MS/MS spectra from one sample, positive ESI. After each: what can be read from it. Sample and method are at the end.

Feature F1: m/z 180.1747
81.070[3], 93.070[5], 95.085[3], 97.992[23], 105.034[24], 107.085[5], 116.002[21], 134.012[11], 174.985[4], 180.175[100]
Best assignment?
Ion formula probably C12H22N+. A better scan would help confirm this. It comes off at 442 s.

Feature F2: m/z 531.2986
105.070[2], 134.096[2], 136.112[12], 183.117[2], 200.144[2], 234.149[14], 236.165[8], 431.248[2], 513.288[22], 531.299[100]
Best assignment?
Losses from the precursor: H2O to 513.288. Small ions: 136.112 C9H14N+, 134.096 C9H12N+, 105.070 C8H9+. No formula scored well. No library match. It comes off at 442 s.

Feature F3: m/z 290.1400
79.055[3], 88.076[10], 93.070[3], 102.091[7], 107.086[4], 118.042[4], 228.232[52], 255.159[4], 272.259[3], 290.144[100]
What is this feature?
Small ions: 107.086 C8H11+, 102.091 C5H12NO+, 93.070 C7H9+, 88.076 C4H10NO+, 79.055 C6H7+. No formula scored well. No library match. It comes off at 444 s.

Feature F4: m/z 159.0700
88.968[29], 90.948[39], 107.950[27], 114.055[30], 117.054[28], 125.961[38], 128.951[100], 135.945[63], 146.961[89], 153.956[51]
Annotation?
Reads as inorganic or metal-containing ion. A better scan would help confirm this. Estimated probability 0.77. It comes off at 444 s.

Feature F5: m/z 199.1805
83.086[11] C6H11+, 100.076[85] C5H10NO+, 106.992[3], 117.102[7] C5H13N2O+, 125.002[7], 158.003[3], 176.014[2], 199.180[100] precursor
Which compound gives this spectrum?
Ion C11H23N2O+, likely [M+H]+ of C11H22N2O; structure open. Estimated probability 0.78. It comes off at 448 s.

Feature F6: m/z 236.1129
117.054[3], 159.065[100] C7H11O4+, 219.175[41]
Annotation?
Tentatively triacetin, CC(=O)OCC(COC(C)=O)OC(C)=O or a related isomer (C9H14O6, [M+NH4]+). Estimated probability 0.64. It comes off at 451 s.
Structure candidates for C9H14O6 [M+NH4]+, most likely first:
  triacetin, CC(=O)OCC(COC(C)=O)OC(C)=O 49%
  not listed 51%

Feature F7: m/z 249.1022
105.033[21] C7H5O+, 178.078[4], 179.086[5] C14H11+, 182.097[34] C13H12N+, 204.081[13] C15H10N+, 206.096[6] C15H12N+, 207.081[18] C15H11O+, 222.092[3], 232.076[93] C16H10NO+, 249.102[100] precursor
Annotation?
Tentatively 2-cyano-3,3-diphenylprop-2-enamide, N#CC(C(N)=O)=C(c1ccccc1)c1ccccc1 (C16H12N2O, [M+H]+). Estimated probability 0.52. It comes off at 459 s.
Structure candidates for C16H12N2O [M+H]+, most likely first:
  2-cyano-3,3-diphenylprop-2-enamide, N#CC(C(N)=O)=C(c1ccccc1)c1ccccc1 52%
  5-imino-3,4-diphenylpyrrol-2-one, N=C1NC(=O)C(c2ccccc2)=C1c1ccccc1 3%
  not listed 45%

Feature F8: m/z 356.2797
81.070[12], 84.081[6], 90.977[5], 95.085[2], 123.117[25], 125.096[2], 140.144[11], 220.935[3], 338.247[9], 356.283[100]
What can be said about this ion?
Tentative formulas, best first: C20H38NO4+ (score 0.78, explains 59%). If C20H38NO4+: assigned ions: 140.144 C9H18N+, 125.096 C8H13O+, 123.117 C9H15+, 95.085 C7H11+, 84.081 C5H10N+, 81.070 C6H9+. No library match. It comes off at 461 s.

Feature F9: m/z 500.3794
99.081[4] C6H11O+, 101.096[4], 115.075[11] C6H11O2+, 117.091[100] C6H13O2+, 175.133[47] C9H19O3+, 233.175[14] C12H25O4+, 291.215[3], 309.227[3], 447.347[7], 483.352[6] C24H51O9+
Identity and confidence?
Likely PPG (8), CC(O)COC(C)COC(C)COC(C)COC(C)COC(C)COC(C)COC(C)CO (C24H50O9, [M+NH4]+). Class: Organooxygen compounds. Estimated probability 0.77. It comes off at 463 s.
Structure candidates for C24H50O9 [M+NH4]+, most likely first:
  PPG (8), CC(O)COC(C)COC(C)COC(C)COC(C)COC(C)COC(C)COC(C)CO 77%
  OCCCOCCCOCCCOCCCOCCCOCCCOCCCOCCCO 5%
  CC(O)COC(C)COC(C)COC(C)COCC(C)OCC(C)OCC(C)OCC(C)O 4%
  not listed 14%

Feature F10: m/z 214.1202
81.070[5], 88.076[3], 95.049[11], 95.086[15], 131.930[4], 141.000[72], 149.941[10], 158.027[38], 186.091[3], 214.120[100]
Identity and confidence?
The ion is C12H17NNaO+. This ion alone may not settle the call. It comes off at 469 s.

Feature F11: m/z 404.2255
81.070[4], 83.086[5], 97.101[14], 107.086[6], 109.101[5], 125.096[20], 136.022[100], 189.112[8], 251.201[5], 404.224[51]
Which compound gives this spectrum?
Ion formula probably C17H35NNaO8+. This ion alone may not settle the call. It comes off at 471 s.

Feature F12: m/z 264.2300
118.065[6] C8H8N+, 149.096[8] C10H13O+, 219.175[100] C15H23O+, 264.232[85] precursor
What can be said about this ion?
Ion formula probably C17H30NO+. Estimated probability 0.76. It comes off at 477 s.

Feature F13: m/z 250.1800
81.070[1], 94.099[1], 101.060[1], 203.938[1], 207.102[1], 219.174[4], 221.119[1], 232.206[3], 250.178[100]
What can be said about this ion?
Small ions: 101.060 C5H9O2+, 81.070 C6H9+. No formula scored well. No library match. It comes off at 477 s.

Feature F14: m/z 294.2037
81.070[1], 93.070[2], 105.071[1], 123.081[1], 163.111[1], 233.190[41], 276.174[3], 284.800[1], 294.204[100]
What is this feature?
The ion is C15H29NNaO3+. This ion alone may not settle the call. It comes off at 479 s.

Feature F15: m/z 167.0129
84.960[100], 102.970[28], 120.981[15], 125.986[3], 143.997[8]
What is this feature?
Reads as inorganic or metal-containing ion. Estimated probability 0.80. It comes off at 480 s.

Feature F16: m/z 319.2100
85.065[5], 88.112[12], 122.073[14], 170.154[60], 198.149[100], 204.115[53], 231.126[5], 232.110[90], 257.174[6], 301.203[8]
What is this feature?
Ion formula probably C16H31O6+. A better scan would help confirm this. Some main peaks are unassigned, so the spectrum may be mixed. It comes off at 484 s.

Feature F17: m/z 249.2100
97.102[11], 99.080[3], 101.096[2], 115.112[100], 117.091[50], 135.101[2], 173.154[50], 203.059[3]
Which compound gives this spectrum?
No formula scored well. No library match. It comes off at 485 s.

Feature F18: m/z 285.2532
85.065[4], 88.112[12] C5H14N+, 170.154[55] C10H20NO+, 197.165[5] C11H21N2O+, 198.149[100] C11H20NO2+, 267.243[2], 285.255[19] precursor
Best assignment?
Tentatively N,N'-dipentylhexanediamide, CCCCCNC(=O)CCCCC(=O)NCCCCC (C16H32N2O2, [M+H]+). Class: Fatty Acyls. Estimated probability 0.59. It comes off at 488 s.
Structure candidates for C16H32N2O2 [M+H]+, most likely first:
  N,N'-dipentylhexanediamide, CCCCCNC(=O)CCCCC(=O)NCCCCC 59%
  N,N'-bis(3-methylbutyl)hexanediamide, CC(C)CCNC(=O)CCCCC(=O)NCCC(C)C 6%
  not listed 35%

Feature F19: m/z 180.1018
97.991[6], 116.002[7], 120.044[7] C7H6NO+, 134.012[4], 137.047[26] C7H7NO2+•, 152.071[91] C8H10NO2+, 165.079[25] C9H11NO2+•, 180.102[100] precursor
Identity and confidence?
Tentatively ethyl 4-(methylamino)benzoate, CCOC(=O)c1ccc(NC)cc1 (C10H13NO2, [M+H]+). Class: Benzene and substituted derivatives. Estimated probability 0.54. It comes off at 488 s.
Structure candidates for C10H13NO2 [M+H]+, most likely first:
  ethyl 4-(methylamino)benzoate, CCOC(=O)c1ccc(NC)cc1 54%
  not listed 46%

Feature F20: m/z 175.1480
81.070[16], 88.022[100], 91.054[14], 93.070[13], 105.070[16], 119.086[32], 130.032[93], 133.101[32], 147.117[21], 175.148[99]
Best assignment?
The ion is C13H19+. It comes off at 492 s.

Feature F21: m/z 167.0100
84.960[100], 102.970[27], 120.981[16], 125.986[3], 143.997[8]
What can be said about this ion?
Reads as calcium adduct ion (CaC3H8N2O2Na+). Estimated probability 0.86. It comes off at 492 s.

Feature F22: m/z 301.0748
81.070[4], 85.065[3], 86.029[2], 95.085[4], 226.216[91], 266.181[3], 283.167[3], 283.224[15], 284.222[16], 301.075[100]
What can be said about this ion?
Ion formula probably C18H15NaOP+. This ion alone may not settle the call. It comes off at 504 s.

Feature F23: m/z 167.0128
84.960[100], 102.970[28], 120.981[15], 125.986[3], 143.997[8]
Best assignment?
Reads as inorganic or metal-containing ion. Estimated probability 0.80. It comes off at 505 s.

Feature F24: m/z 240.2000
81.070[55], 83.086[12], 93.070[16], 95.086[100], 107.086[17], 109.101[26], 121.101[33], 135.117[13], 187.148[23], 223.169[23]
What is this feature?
No formula scored well. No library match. It comes off at 510 s.

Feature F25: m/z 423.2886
81.070[3], 95.085[3], 105.034[7] C7H5O+, 137.132[8] C10H17+, 149.023[11] C8H5O3+, 154.159[4], 166.050[5] C8H8NO3+, 240.232[100] C15H30NO+, 302.174[5], 423.287[8] precursor
Which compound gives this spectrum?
Tentatively CCCCCCCCCCCC(=O)NCCC[N+](C)(C)CC(O)CS(=O)(=O)[O-] or a related isomer (C20H42N2O5S, [M+H]+). Class: Fatty Acyls. Estimated probability 0.57. It comes off at 511 s.
Structure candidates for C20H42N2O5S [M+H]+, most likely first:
  CCCCCCCCCCCC(=O)NCCC[N+](C)(C)CC(O)CS(=O)(=O)[O-] 57%
  not listed 43%

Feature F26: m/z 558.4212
99.080[4], 101.096[4], 115.075[17] C6H11O2+, 117.091[100] C6H13O2+, 157.122[3], 175.133[41] C9H19O3+, 233.175[18] C12H25O4+, 291.216[5] C15H31O5+, 447.347[7]
What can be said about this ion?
Tentatively PPG (9), CC(O)COC(C)COC(C)COC(C)COC(C)COC(C)COC(C)COC(C)COC(C)CO (C27H56O10, [M+NH4]+). Class: Organooxygen compounds. Estimated probability 0.67. It comes off at 511 s.
Structure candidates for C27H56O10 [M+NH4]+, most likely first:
  PPG (9), CC(O)COC(C)COC(C)COC(C)COC(C)COC(C)COC(C)COC(C)COC(C)CO 67%
  not listed 33%

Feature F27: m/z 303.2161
81.070[5] C6H9+, 95.086[11] C7H11+, 107.086[4] C8H11+, 109.101[6] C8H13+, 115.075[10] C6H11O2+, 151.148[6] C11H19+, 161.133[9] C12H17+, 215.165[12] C12H23O3+, 241.180[100] C14H25O3+, 285.240[15]
Identity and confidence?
Ion formula probably C16H31O5+. Estimated probability 0.75. It comes off at 516 s.

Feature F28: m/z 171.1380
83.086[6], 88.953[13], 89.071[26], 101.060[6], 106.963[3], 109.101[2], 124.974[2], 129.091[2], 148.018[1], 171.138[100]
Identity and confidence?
Ion C10H19O2+, likely [M+H]+ of C10H18O2; structure open. It comes off at 519 s.

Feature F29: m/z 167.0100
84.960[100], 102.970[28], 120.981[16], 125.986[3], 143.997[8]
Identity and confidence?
Reads as calcium adduct ion (CaC3H8N2O2Na+). Estimated probability 0.86. It comes off at 521 s.

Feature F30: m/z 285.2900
95.085[2], 109.101[2], 183.174[3], 240.232[100] C15H30NO+, 267.196[3], 285.287[57] precursor
Annotation?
Likely N-[3-(Dimethylamino)propyl]dodecanamide, CCCCCCCCCCCC(=O)NCCCN(C)C or a close isomer (C17H36N2O, [M+H]+). Class: Fatty Acyls. Estimated probability 0.88. It comes off at 525 s.
Structure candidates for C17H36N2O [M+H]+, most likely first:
  N-[3-(Dimethylamino)propyl]dodecanamide, CCCCCCCCCCCC(=O)NCCCN(C)C 88%
  not listed 12%

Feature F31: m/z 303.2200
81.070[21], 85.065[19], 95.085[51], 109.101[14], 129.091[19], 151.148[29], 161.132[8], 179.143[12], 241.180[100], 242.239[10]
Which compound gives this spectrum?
Small ions: 151.148 C11H19+, 109.101 C8H13+, 95.085 C7H11+, 85.065 C5H9O+, 81.070 C6H9+. No formula scored well. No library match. It comes off at 526 s.

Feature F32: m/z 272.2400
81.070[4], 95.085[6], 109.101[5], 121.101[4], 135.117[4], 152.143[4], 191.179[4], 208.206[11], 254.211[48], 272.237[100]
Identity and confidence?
No formula scored well. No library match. It comes off at 527 s.

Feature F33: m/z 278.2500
121.065[6] C8H9O+, 135.080[30] C9H11O+, 149.096[31] C10H13O+, 163.112[10] C11H15O+, 177.127[5] C12H17O+, 233.079[3], 233.190[100] C16H25O+, 247.206[4], 260.237[8] C18H30N+, 278.247[80] precursor
What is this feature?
Ion formula probably C18H32NO+. Estimated probability 0.79. It comes off at 530 s.

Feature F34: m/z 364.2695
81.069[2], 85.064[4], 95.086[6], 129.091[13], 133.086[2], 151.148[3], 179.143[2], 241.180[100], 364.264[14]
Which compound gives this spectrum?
Ion C18H38NO6+, likely [M+NH4]+ of C18H34O6; structure open. Some main peaks are unassigned, so the spectrum may be mixed. It comes off at 531 s.

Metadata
Source given for the study: environmental samples
Acquired on: Q Exactive
Extract: solid-phase extraction (PPL)
Material: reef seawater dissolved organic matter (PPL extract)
Setting: coral reef, Moorea
Data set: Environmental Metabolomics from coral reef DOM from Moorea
